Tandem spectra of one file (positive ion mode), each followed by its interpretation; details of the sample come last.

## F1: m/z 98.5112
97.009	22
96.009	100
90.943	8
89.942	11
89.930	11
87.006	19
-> No confident formula. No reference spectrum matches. RT = 732 s

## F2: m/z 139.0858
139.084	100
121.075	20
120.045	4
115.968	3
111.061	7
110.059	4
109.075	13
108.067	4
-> Precursor loses H2O to 121.075, CH2O to 109.075. No confident formula. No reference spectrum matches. RT = 774 s

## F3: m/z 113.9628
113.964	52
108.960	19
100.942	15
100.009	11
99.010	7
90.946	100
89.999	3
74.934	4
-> Reads as inorganic or metal-containing ion. RT = 739 s

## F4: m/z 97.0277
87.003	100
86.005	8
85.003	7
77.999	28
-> Tentative composition C5H5O2+. A better scan would help confirm this. RT = 738 s

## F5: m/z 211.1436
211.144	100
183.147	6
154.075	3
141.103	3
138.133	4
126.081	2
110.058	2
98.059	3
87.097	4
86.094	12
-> Precursor loses CO to 183.147. The ion is C11H19N2O2+. RT = 710 s

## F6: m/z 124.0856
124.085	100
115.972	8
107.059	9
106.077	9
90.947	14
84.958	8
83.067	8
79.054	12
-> Precursor loses NH3 to 107.059. The ion is C6H10N3+. A better scan would help confirm this. RT = 713 s

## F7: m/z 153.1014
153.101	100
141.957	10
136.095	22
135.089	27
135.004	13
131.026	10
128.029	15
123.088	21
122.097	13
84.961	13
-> The ion is C8H13N2O+. A better scan would help confirm this. RT = 751 s

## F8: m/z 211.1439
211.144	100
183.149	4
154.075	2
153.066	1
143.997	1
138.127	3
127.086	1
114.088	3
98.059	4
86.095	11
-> Precursor loses CO to 183.149. The ion is C11H19N2O2+. RT = 751 s

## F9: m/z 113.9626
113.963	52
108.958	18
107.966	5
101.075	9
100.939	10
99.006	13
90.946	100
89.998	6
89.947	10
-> Reads as iron adduct ion (FeC2H4NO+). A better scan would help confirm this. RT = 735 s

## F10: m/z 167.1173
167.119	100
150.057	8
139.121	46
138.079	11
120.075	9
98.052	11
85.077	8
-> Precursor loses CO to 139.121. Tentative composition C9H15N2O+. RT = 703 s

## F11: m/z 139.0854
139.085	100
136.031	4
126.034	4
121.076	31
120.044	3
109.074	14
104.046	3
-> Precursor loses H2O to 121.076, CH2O to 109.074. C7H11N2O+; most likely C7H10N2O as [M+H]+. No structure assigned. A better scan would help confirm this. RT = 688 s

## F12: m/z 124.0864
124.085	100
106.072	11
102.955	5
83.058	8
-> The ion is C6H10N3+. A better scan would help confirm this. RT = 714 s

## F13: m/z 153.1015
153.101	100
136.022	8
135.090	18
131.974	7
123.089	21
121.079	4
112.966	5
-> Precursor loses H2O to 135.090. Tentative composition C8H13N2O+. A better scan would help confirm this. RT = 687 s

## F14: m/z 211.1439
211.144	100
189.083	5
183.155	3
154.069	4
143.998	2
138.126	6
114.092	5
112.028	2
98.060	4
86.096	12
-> Tentatively Cyclo(proline-leucine), CC(C)CC1NC(=O)C2CCCN2C1=O or a related isomer (C11H18N2O2, [M+H]+). Likely class: Carboxylic acids and derivatives. RT = 763 s.
Candidates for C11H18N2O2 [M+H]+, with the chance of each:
- Cyclo(proline-leucine), CC(C)CC1NC(=O)C2CCCN2C1=O, p=57%
- CCCCC1NC(=O)C2CCCN2C1=O, p=4%
- other, p=39%

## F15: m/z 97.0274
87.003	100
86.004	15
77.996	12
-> Tentative composition C5H5O2+. A better scan would help confirm this. RT = 748 s

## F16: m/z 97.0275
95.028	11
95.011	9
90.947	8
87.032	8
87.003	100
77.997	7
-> Tentative composition C5H5O2+. RT = 739 s

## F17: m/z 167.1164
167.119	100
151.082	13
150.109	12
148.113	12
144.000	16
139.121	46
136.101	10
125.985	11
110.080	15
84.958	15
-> Precursor loses CO to 139.121. Tentative composition C9H15N2O+. A better scan would help confirm this. RT = 691 s

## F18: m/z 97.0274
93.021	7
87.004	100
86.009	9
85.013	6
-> Tentative composition C5H5O2+. A better scan would help confirm this. Much of the strong signal is not assigned to this ion. RT = 738 s

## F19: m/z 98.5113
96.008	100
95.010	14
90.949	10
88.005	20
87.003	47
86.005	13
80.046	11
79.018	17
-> No confident formula. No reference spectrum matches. RT = 756 s

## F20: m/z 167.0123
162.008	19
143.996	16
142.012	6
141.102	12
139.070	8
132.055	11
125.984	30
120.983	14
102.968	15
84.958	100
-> Reads as inorganic or metal-containing ion. RT = 746 s

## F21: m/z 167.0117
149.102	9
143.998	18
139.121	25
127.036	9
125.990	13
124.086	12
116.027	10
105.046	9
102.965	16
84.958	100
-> Reads as inorganic or metal-containing ion. A better scan would help confirm this. RT = 748 s

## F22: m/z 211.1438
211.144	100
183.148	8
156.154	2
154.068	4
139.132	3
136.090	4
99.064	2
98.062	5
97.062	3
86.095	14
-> Precursor loses CO to 183.148. The ion is C11H19N2O2+. RT = 717 s

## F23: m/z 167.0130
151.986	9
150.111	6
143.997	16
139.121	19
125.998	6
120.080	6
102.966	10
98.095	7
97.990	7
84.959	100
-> Reads as calcium adduct ion (CaC5H7N2O2+). A better scan would help confirm this. RT = 744 s

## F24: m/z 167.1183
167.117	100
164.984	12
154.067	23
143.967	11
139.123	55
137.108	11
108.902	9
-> Precursor loses CO to 139.123, CH2O to 137.108. C9H15N2O+; most likely C9H14N2O as [M+H]+. No structure assigned. RT = 692 s.
Candidates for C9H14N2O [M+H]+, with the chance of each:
- 3-(dimethylamino)-2-methyl-2H-pyridine-1-carbaldehyde, CC1C(N(C)C)=CC=CN1C=O, p=11%
- other, p=89%

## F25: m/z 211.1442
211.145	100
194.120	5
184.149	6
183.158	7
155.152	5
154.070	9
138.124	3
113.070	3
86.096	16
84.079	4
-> Tentative composition C11H19N2O2+. RT = 714 s

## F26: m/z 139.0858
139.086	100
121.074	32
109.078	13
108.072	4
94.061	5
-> Precursor loses H2O to 121.074. C7H11N2O+; most likely C7H10N2O as [M+H]+. No structure assigned. A better scan would help confirm this. RT = 775 s.
Candidates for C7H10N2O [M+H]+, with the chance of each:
- 2-(6-methylpyrazin-2-yl)ethanol, Cc1cncc(CCO)n1, p=5%
- (5-cyclopropyl-1H-imidazol-2-yl)methanol, OCc1ncc(C2CC2)[nH]1, p=4%
- 3-(1H-imidazol-2-yl)but-3-en-1-ol, C=C(CCO)c1ncc[nH]1, p=3%
- 2-(2-methylidene-1H-pyrazin-3-yl)ethanol, C=C1NC=CN=C1CCO, p=3%
- 3-(2-methyl-1H-imidazol-5-yl)prop-2-en-1-ol, Cc1ncc(C=CCO)[nH]1, p=3%
- other, p=82%

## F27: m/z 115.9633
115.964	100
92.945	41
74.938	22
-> Reads as inorganic or metal-containing ion. A better scan would help confirm this. RT = 722 s

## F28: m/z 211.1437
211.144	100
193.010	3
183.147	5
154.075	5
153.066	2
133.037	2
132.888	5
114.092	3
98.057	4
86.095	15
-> Precursor loses CO to 183.147. Tentatively Cyclo(proline-leucine), CC(C)CC1NC(=O)C2CCCN2C1=O or a related isomer (C11H18N2O2, [M+H]+). RT = 718 s.
Candidates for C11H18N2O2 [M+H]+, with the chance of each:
- Cyclo(proline-leucine), CC(C)CC1NC(=O)C2CCCN2C1=O, p=43%
- CCCCC1NC(=O)C2CCCN2C1=O, p=9%
- other, p=48%

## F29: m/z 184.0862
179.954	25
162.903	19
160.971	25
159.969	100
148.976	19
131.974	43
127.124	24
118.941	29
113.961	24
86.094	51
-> Reads as inorganic or metal-containing ion. A better scan would help confirm this. RT = 779 s

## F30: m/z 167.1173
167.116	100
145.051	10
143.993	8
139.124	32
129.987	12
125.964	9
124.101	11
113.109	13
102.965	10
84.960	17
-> Tentative composition C9H15N2O+. A better scan would help confirm this. RT = 688 s

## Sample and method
Acquired on: maXis 4G
Sample: run type: blank
Data set: AMG Bloom Attack
